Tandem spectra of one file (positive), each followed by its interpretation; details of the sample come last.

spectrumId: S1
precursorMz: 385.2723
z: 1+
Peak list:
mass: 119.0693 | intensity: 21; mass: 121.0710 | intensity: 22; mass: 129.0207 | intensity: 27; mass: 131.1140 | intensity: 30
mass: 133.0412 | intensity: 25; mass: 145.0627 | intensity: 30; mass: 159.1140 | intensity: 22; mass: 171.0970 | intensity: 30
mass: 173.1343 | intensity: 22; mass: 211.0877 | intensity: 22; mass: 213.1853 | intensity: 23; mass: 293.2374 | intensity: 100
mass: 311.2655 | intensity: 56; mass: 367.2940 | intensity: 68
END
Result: Ion formula C25H37O3+; adduct and structure open. This scan alone may not settle the call. Some main peaks are unassigned, so the spectrum may be mixed. RT 3.0 min.

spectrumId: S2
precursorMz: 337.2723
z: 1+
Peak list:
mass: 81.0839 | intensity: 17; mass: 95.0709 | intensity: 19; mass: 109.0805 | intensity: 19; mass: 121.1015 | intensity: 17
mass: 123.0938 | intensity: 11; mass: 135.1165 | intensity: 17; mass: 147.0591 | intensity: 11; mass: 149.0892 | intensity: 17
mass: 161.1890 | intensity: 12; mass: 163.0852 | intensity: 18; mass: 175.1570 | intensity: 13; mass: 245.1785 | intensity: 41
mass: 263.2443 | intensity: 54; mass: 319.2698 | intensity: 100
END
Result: Tentative composition C21H37O3+. Some main peaks are unassigned, so the spectrum may be mixed. RT 3.0 min.

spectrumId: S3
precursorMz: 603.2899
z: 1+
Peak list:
mass: 95.0854 | intensity: 6 | assignment: C7H11+; mass: 98.9839 | intensity: 12 | assignment: H4O4P+; mass: 147.1166 | intensity: 6 | assignment: C11H15+; mass: 155.0097 | intensity: 62 | assignment: C3H8O5P+
mass: 175.1471 | intensity: 13 | assignment: C13H19+; mass: 189.1627 | intensity: 17 | assignment: C14H21+; mass: 203.1784 | intensity: 17 | assignment: C15H23+; mass: 245.2256 | intensity: 6 | assignment: C18H29+
mass: 259.2408 | intensity: 13 | assignment: C19H31+; mass: 269.2250 | intensity: 71 | assignment: C20H29+; mass: 287.2357 | intensity: 100 | assignment: C20H31O+; mass: 317.0620 | intensity: 11 | assignment: C9H18O10P+
mass: 361.2719 | intensity: 38 | assignment: C23H37O3+; mass: 441.2377 | intensity: 16 | assignment: C23H38O6P+
END
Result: Tentative composition C29H48O11P+. (p = 0.73). RT 3.0 min.

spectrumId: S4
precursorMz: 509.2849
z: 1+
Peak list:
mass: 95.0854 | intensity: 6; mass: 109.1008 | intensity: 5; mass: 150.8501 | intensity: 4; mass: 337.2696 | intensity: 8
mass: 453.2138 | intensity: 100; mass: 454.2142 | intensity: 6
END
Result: By mass alone: 109.1008 C8H13+, 95.0854 C7H11+. RT 3.0 min.

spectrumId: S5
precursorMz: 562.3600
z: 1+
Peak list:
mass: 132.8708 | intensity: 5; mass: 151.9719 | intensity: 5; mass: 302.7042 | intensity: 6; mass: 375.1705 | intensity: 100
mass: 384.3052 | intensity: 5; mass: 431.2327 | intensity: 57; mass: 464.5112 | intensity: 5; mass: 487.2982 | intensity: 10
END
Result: Candidate ion formulas, none certain: C34H48N3O4+ 0.09. RT 3.0 min.

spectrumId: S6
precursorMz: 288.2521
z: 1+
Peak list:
mass: 106.0859 | intensity: 100 | assignment: C4H12NO2+; mass: 227.1996 | intensity: 38 | assignment: C14H27O2+ (C2H7NO lost); mass: 270.2418 | intensity: 5 | assignment: C16H32NO2+ (H2O lost); mass: 288.2521 | intensity: 29 | assignment: C16H34NO3+ precursor
END
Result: [M+H]+ of C16H33NO3; probably Lauryl diethanolamide, CCCCCCCCCCCC(=O)N(CCO)CCO or a near isomer. Likely class: Fatty Acyls. (p = 0.83). RT 3.2 min.
Candidates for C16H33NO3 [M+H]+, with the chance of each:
- Lauryl diethanolamide, CCCCCCCCCCCC(=O)N(CCO)CCO, p=0.43
- not listed, p=0.57

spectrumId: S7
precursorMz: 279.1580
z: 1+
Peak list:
mass: 95.0853 | intensity: 10 | assignment: C7H11+; mass: 109.1008 | intensity: 6 | assignment: C8H13+; mass: 121.1005 | intensity: 6 | assignment: C9H13+; mass: 123.1163 | intensity: 6 | assignment: C9H15+
mass: 135.1160 | intensity: 4; mass: 137.0956 | intensity: 7 | assignment: C9H13O+; mass: 147.1161 | intensity: 4; mass: 149.0226 | intensity: 100 | assignment: C8H5O3+
mass: 149.1323 | intensity: 4 | assignment: C11H17+; mass: 161.1315 | intensity: 4; mass: 201.0445 | intensity: 6; mass: 243.2091 | intensity: 6
mass: 261.1831 | intensity: 5; mass: 261.2195 | intensity: 10
END
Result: Likely formula C16H22O4 ([M+H]+, ion C16H23O4+). Likely class: Benzene and substituted derivatives. (p = 0.93). RT 3.2 min.
Candidates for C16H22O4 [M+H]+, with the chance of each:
- Dibutyl phthalate, CCCCOC(=O)c1ccccc1C(=O)OCCCC, p=0.30
- Diisobutyl phthalate, CC(C)COC(=O)c1ccccc1C(=O)OCC(C)C, p=0.07
- MEHP, CCCCC(CC)COC(=O)c1ccccc1C(=O)O, p=0.05
- not listed, p=0.58

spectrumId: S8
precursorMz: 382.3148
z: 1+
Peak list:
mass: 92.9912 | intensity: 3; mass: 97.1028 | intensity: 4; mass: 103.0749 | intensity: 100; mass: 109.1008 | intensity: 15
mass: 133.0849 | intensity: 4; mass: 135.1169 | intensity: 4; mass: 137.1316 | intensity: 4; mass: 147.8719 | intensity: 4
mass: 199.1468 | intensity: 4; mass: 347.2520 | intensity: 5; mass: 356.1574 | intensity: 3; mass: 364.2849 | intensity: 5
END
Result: By mass alone: 109.1008 C8H13+, 103.0749 C5H11O2+. RT 3.3 min.

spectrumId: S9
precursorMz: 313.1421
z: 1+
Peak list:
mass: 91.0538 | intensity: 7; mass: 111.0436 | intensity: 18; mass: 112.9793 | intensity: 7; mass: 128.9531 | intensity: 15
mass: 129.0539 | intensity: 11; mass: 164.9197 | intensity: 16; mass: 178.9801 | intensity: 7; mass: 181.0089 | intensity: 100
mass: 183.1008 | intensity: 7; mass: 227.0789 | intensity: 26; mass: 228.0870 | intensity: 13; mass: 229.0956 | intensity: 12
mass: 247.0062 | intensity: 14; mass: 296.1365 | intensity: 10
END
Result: Tentative composition C19H21O4+. This spectrum alone may not be enough to confirm it. RT 3.3 min.

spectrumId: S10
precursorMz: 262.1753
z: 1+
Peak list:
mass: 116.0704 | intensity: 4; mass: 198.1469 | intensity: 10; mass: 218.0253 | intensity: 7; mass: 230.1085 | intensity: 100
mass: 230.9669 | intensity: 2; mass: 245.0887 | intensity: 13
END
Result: Tentative composition C11H24N3O4+. This scan alone may not settle the call. Some main peaks are unassigned, so the spectrum may be mixed. RT 3.4 min.

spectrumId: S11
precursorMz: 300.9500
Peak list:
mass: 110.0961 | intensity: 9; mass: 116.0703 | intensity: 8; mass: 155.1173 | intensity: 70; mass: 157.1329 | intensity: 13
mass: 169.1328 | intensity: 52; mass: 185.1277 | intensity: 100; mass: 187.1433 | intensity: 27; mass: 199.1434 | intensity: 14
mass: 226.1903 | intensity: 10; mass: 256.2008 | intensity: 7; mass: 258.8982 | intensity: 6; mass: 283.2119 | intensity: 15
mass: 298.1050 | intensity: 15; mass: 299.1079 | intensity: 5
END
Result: Not annotated. RT 3.6 min.

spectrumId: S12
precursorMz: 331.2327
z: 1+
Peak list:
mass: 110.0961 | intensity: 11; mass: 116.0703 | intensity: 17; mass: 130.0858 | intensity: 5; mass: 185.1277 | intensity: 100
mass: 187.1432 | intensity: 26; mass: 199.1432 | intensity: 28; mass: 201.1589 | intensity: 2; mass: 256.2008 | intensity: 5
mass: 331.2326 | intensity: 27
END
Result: Candidate ion formulas, none certain: C15H31N4O4+ 0.75. The first would be C15H30N4O4 as [M+H]+. If C15H31N4O4+: fragments: 256.2008 C13H26N3O2+, 199.1432 C10H19N2O2+, 187.1432 C9H19N2O2+, 185.1277 C9H17N2O2+, 130.0858 C6H12NO2+, 116.0703 C5H10NO2+, 110.0961 C7H12N+. RT 3.6 min.

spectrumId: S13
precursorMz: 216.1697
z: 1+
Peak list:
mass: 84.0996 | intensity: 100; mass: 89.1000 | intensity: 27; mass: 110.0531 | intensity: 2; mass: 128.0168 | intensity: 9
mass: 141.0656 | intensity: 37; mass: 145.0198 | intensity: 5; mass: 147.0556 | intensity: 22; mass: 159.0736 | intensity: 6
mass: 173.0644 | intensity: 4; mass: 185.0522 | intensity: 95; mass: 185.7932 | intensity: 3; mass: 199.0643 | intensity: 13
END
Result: Ion formula C10H22N3O2+; adduct and structure open. This scan alone may not settle the call. Some main peaks are unassigned, so the spectrum may be mixed. RT 3.6 min.

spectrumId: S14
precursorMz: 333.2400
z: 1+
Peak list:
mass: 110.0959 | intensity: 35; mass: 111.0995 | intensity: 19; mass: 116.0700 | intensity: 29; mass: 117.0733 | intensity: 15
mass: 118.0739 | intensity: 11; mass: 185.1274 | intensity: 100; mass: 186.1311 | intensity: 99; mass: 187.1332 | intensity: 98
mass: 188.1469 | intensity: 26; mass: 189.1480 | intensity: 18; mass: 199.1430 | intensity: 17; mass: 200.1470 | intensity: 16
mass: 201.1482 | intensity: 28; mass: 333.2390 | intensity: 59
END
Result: By mass alone: 116.0700 C5H10NO2+, 110.0959 C7H12N+. RT 3.7 min.

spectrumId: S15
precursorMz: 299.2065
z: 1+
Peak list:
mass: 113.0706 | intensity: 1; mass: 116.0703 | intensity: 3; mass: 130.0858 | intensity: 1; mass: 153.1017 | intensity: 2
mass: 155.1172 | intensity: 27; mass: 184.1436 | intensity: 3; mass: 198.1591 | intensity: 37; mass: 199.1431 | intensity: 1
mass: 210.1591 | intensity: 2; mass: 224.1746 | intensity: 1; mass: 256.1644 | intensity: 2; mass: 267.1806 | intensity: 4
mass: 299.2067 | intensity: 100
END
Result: Precursor loses CH4O to 267.1806. Candidate ion formulas, none certain: C14H27N4O3+ 0.89. The first would be C14H26N4O3 as [M+H]+. If C14H27N4O3+: fragment formulas: 267.1806 C13H23N4O2+, 256.1644 C12H22N3O3+, 210.1591 C11H20N3O+, 198.1591 C10H20N3O+, 184.1436 C9H18N3O+, 155.1172 C8H15N2O+, 153.1017 C8H13N2O+, 116.0703 C5H10NO2+. RT 3.7 min.

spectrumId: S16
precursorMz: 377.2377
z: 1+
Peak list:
mass: 116.0702 | intensity: 29 | assignment: C5H10NO2+; mass: 155.1172 | intensity: 9 | assignment: C8H15N2O+; mass: 187.1433 | intensity: 23 | assignment: C9H19N2O2+; mass: 213.1228 | intensity: 1
mass: 237.1702 | intensity: 2; mass: 244.0954 | intensity: 1; mass: 245.1485 | intensity: 5 | assignment: C11H21N2O4+; mass: 281.1595 | intensity: 9 | assignment: C13H21N4O3+ (C3H12O3 lost)
mass: 313.1859 | intensity: 11 | assignment: C14H25N4O4+ (C2H8O2 lost); mass: 345.2119 | intensity: 15 | assignment: C15H29N4O5+ (CH4O lost); mass: 360.2119 | intensity: 2 | assignment: C16H30N3O6+ (NH3 lost); mass: 377.2379 | intensity: 100 | assignment: C16H33N4O6+ precursor
END
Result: Tentatively COC(=O)NCCCNCCCCN(CCCNC(=O)OC)C(=O)OC (C16H32N4O6, [M+H]+). (p = 0.70). RT 3.8 min.
Candidates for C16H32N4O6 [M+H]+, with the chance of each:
- COC(=O)NCCCNCCCCN(CCCNC(=O)OC)C(=O)OC, p=0.70
- not listed, p=0.30

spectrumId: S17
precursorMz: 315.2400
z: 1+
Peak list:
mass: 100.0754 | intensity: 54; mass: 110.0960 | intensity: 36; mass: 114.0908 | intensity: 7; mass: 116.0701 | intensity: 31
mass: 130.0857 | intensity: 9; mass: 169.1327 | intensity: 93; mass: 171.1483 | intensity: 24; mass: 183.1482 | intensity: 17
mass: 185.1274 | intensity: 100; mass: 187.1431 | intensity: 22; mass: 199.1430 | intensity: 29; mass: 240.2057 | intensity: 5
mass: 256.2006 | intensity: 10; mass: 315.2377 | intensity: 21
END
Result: By mass alone: 130.0857 C6H12NO2+, 116.0701 C5H10NO2+, 114.0908 C6H12NO+, 110.0960 C7H12N+, 100.0754 C5H10NO+. RT 3.8 min.

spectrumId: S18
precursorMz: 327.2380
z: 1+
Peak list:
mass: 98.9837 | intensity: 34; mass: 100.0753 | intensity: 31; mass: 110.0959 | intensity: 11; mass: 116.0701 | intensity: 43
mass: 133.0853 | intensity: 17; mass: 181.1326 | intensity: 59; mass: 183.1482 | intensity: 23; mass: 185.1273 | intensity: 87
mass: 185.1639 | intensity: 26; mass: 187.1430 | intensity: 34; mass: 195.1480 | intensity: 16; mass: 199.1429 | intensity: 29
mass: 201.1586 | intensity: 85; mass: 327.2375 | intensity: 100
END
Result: Candidate ion formulas, none certain: C16H31N4O3+ 0.67. The first would be C16H30N4O3 as [M+H]+. If C16H31N4O3+: main product ions: 201.1586 C10H21N2O2+, 199.1429 C10H19N2O2+, 195.1480 C11H19N2O+, 187.1430 C9H19N2O2+, 185.1639 C10H21N2O+, 185.1273 C9H17N2O2+, 183.1482 C10H19N2O+, 181.1326 C10H17N2O+, 116.0701 C5H10NO2+, 110.0959 C7H12N+, 100.0753 C5H10NO+. RT 3.8 min.

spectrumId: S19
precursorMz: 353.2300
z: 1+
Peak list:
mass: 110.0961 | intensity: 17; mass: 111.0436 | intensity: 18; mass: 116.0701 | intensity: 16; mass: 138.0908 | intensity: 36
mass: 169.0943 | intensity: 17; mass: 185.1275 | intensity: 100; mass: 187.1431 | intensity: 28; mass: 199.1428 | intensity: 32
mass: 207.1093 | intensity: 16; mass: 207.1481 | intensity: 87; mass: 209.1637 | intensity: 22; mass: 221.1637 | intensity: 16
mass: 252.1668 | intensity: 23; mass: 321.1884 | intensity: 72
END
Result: Tentative composition C20H33O5+. This scan alone may not settle the call. RT 3.9 min.

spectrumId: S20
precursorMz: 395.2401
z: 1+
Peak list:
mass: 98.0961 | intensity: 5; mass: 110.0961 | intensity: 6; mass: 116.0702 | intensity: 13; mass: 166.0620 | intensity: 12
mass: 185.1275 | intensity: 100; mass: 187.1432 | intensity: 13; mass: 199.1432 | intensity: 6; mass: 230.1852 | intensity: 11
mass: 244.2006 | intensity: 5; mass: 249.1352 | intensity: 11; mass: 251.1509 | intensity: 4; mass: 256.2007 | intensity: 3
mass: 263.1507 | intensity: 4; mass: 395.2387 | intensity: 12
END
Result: By mass alone: 116.0702 C5H10NO2+, 110.0961 C7H12N+, 98.0961 C6H12N+. RT 4.0 min.

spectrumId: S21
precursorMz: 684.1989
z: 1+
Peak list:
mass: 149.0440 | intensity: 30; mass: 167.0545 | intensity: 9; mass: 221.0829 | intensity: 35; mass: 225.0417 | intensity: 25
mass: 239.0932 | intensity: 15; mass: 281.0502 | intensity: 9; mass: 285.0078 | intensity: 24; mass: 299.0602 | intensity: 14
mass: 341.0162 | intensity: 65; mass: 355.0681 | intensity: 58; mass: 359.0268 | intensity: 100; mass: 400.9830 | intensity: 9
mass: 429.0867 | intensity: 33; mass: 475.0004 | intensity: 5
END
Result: Likely siloxane background ion. (p = 0.95). RT 4.1 min.

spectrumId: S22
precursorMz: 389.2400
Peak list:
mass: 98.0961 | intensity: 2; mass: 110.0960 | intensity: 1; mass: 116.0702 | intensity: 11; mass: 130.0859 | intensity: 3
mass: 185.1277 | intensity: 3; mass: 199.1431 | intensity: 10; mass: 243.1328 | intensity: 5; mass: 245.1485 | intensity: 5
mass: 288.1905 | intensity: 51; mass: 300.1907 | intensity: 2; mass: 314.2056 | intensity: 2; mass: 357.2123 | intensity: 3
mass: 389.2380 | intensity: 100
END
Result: By mass alone: 130.0859 C6H12NO2+, 116.0702 C5H10NO2+. RT 4.2 min.

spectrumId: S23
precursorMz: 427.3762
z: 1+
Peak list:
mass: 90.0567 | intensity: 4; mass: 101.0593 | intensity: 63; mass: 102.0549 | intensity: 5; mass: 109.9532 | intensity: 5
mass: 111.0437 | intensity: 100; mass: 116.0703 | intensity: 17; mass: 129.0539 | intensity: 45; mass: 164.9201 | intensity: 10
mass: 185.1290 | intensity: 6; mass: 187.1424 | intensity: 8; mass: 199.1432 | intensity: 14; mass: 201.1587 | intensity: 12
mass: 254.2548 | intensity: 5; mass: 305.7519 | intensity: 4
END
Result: By mass alone: 116.0703 C5H10NO2+, 111.0437 C6H7O2+, 102.0549 C4H8NO2+, 101.0593 C5H9O2+. RT 4.4 min.

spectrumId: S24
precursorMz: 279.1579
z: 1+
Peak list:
mass: 95.0855 | intensity: 14 | assignment: C7H11+; mass: 107.0855 | intensity: 8 | assignment: C8H11+; mass: 109.1004 | intensity: 12 | assignment: C8H13+; mass: 121.1014 | intensity: 13 | assignment: C9H13+
mass: 123.1156 | intensity: 9 | assignment: C9H15+; mass: 137.0952 | intensity: 10 | assignment: C9H13O+; mass: 149.0225 | intensity: 100 | assignment: C8H5O3+; mass: 149.0957 | intensity: 9 | assignment: C10H13O+
mass: 159.8799 | intensity: 7; mass: 201.0455 | intensity: 11; mass: 235.0550 | intensity: 17; mass: 243.2094 | intensity: 9
mass: 261.1823 | intensity: 10; mass: 261.2212 | intensity: 17
END
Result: Likely formula C16H22O4 ([M+H]+, ion C16H23O4+). Likely class: Benzene and substituted derivatives. (p = 0.85). RT 4.4 min.
Candidates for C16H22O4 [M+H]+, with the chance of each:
- Dibutyl phthalate, CCCCOC(=O)c1ccccc1C(=O)OCCCC, p=0.11
- Diisobutyl phthalate, CC(C)COC(=O)c1ccccc1C(=O)OCC(C)C, p=0.04
- not listed, p=0.85

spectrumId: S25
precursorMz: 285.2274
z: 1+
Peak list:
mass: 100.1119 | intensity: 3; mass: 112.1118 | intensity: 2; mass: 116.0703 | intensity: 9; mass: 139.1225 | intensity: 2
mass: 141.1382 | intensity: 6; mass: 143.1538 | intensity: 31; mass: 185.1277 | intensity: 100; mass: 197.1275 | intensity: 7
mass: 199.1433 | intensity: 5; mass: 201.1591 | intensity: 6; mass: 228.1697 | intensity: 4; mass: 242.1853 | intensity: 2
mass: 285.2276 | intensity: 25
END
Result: Candidate ion formulas, none certain: C14H29N4O2+ 0.70. The first would be C14H28N4O2 as [M+H]+. If C14H29N4O2+: assigned ions: 201.1591 C10H21N2O2+, 199.1433 C10H19N2O2+, 197.1275 C10H17N2O2+, 185.1277 C9H17N2O2+, 143.1538 C8H19N2+, 141.1382 C8H17N2+, 116.0703 C5H10NO2+. RT 4.4 min.

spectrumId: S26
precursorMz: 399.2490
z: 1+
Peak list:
mass: 98.9839 | intensity: 10 | assignment: H4O4P+; mass: 101.0594 | intensity: 10 | assignment: C5H9O2+; mass: 101.0957 | intensity: 15 | assignment: C6H13O+; mass: 111.0437 | intensity: 25 | assignment: C6H7O2+
mass: 124.9992 | intensity: 5 | assignment: C2H6O4P+; mass: 129.0541 | intensity: 17 | assignment: C6H9O3+; mass: 135.0795 | intensity: 6 | assignment: C9H11O+; mass: 143.0098 | intensity: 19 | assignment: C2H8O5P+
mass: 185.1276 | intensity: 3; mass: 187.1417 | intensity: 4; mass: 199.0720 | intensity: 100 | assignment: C6H16O5P+; mass: 296.2898 | intensity: 4
mass: 299.1608 | intensity: 19 | assignment: C12H28O6P+; mass: 371.2310 | intensity: 12
END
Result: [M+H]+ of C18H39O7P; probably Tri(butoxyethyl)phosphate, CCCCOCCOP(=O)(OCCOCCCC)OCCOCCCC or a near isomer. Likely class: Organic phosphoric acids and derivatives. (p = 0.87). RT 4.5 min.
Candidates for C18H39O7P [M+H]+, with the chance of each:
- Tri(butoxyethyl)phosphate, CCCCOCCOP(=O)(OCCOCCCC)OCCOCCCC, p=0.44
- not listed, p=0.56

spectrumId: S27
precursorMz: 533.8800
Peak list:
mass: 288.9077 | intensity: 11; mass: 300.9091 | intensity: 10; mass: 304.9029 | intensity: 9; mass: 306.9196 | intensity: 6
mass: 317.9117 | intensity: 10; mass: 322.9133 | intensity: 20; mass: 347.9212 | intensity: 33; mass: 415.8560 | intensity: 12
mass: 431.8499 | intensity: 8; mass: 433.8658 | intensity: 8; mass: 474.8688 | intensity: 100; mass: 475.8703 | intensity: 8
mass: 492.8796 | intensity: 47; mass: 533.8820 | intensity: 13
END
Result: Likely inorganic or metal-containing ion. (p = 0.80). RT 4.5 min.

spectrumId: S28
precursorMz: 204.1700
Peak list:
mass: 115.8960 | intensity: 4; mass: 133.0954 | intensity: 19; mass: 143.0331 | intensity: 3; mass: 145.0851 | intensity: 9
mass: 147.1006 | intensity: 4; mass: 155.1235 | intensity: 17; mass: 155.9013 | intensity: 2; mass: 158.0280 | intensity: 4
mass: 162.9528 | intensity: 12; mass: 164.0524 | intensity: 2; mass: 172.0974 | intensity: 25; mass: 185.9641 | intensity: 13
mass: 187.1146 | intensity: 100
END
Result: Ion formula C9H22N3O2+; adduct and structure open. This scan alone may not settle the call. Some main peaks are unassigned, so the spectrum may be mixed. RT 4.7 min.

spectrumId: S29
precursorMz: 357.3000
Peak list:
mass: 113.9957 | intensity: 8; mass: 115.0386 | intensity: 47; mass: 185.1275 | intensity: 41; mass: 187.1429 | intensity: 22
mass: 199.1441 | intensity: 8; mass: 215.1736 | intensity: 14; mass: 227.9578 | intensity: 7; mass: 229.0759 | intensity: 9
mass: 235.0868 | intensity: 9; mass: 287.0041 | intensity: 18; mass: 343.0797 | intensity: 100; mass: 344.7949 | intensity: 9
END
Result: Tentative composition C21H41O4+. This scan alone may not settle the call. RT 4.9 min.

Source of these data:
Source: Mus musculus
Acquired on: LTQ Orbitrap Velos
Study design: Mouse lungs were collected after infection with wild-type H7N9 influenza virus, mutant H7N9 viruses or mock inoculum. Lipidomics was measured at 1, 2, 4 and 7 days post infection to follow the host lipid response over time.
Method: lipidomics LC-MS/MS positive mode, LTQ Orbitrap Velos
Time: 4 days
Material: lung
Project: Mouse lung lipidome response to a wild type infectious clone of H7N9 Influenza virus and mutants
Keywords: omics, lipidomics, H7N9
